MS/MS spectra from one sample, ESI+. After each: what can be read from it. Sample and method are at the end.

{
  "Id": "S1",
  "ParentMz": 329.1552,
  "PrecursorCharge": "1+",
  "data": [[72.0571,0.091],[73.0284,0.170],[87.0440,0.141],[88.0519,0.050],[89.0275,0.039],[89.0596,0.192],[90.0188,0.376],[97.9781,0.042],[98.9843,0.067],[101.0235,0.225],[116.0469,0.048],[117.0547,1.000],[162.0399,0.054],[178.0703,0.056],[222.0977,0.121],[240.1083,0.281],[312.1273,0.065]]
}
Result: Formula candidates: C11H25N2O9+, score 0.36. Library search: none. RT 4.8 min.

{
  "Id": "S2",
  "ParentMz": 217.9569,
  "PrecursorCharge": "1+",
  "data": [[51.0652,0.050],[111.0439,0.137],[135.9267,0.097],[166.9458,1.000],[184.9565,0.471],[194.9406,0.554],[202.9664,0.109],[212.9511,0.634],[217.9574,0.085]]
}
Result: Likely inorganic or metal-containing ion. RT 5.0 min.

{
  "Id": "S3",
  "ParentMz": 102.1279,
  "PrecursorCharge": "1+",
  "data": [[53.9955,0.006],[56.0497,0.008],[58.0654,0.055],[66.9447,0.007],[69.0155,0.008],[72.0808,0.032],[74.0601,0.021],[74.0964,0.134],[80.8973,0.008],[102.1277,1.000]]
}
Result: Precursor loses C2H4 to 74.0964. [M+H]+ of C6H15N, probably Triethylamine, CCN(CC)CC. Class: Organonitrogen compounds. RT 5.9 min.
Structure candidates for C6H15N [M+H]+, most likely first: Triethylamine, CCN(CC)CC: 0.76; something else: 0.24

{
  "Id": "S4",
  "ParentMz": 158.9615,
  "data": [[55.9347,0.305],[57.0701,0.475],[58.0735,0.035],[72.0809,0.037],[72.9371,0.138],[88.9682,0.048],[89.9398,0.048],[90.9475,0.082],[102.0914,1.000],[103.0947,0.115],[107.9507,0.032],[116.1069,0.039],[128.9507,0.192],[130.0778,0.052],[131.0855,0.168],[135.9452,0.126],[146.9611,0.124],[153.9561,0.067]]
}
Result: Likely inorganic or metal-containing ion. A better scan would help confirm this. RT 6.1 min.

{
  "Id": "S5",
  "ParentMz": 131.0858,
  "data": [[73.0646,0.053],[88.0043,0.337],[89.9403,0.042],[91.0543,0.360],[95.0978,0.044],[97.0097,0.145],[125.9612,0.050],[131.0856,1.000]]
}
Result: Best ion formula, uncertain: C10H11+. RT 6.2 min.

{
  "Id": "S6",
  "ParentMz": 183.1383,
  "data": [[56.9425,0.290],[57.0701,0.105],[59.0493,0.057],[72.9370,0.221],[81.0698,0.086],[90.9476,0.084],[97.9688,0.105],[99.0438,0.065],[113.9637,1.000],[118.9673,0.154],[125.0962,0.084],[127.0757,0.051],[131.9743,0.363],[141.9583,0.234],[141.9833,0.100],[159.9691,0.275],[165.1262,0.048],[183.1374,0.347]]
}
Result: Best ion formula, uncertain: C11H19O2+. This ion alone may not settle the call. Some main peaks are unassigned, so the spectrum may be mixed. RT 6.3 min.

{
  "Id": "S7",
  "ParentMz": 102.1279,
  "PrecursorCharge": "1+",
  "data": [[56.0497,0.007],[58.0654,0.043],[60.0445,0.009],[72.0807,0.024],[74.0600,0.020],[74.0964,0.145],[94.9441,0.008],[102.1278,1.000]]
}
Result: Precursor loses C2H4 to 74.0964. [M+H]+ of C6H15N, probably Triethylamine, CCN(CC)CC. Class: Organonitrogen compounds. RT 6.4 min.
Structure candidates for C6H15N [M+H]+, most likely first: Triethylamine, CCN(CC)CC: 0.77; something else: 0.23

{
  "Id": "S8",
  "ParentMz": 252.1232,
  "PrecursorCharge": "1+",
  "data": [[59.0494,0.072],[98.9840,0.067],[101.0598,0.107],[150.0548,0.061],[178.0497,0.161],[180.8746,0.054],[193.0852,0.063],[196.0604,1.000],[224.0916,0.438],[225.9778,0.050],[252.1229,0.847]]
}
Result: Precursor loses C2H4 to 224.0916, C4H8 to 196.0604. [M+H]+ of C13H17NO4, probably CCOC(=O)c1cc(C(=O)OCC)c(C)nc1C. Class: Pyridines and derivatives. RT 6.4 min.
Structure candidates for C13H17NO4 [M+H]+, most likely first: CCOC(=O)c1cc(C(=O)OCC)c(C)nc1C: 0.71; diethyl 2-ethylpyridine-3,5-dicarboxylate, CCOC(=O)c1cnc(CC)c(C(=O)OCC)c1: 0.08; something else: 0.21

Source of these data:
MS platform: Q Exactive
Run type: blank
Title: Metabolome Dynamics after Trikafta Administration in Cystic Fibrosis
